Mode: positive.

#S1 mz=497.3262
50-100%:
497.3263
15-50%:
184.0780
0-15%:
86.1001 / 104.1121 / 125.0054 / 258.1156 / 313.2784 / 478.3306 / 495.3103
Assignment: Best ion formula, uncertain: C29H46NaO5+. A better scan would help confirm this. Retention time: 415 s.

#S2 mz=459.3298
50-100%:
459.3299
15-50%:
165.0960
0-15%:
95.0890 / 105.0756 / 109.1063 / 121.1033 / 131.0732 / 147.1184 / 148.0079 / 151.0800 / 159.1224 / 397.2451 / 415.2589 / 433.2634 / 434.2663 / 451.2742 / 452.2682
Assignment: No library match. No confident formula. By mass alone: 147.1184 C11H15+, 121.1033 C9H13+. Retention time: 424 s.

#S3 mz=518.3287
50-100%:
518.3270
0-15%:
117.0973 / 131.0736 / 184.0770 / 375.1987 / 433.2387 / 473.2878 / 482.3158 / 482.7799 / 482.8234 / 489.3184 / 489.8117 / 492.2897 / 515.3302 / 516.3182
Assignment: Best ion formula, uncertain: C26H49NO7P+. A better scan would help confirm this. Retention time: 426 s.

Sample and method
Species: Mus musculus
MS platform: impact
Study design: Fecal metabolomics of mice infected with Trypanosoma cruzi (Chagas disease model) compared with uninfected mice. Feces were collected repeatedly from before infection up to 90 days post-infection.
Sample: treatment: uninfected control; health: healthy; infection phase: pre; extract: 50% methanol; time: day 0 post-infection; material: feces; method: LC-MS C18 positive ESI, maXis Impact; latitude and longitude as deposited: 32.84 N, 117.26 W
Keywords: Chagas, fecal, Trypanosoma cruzi
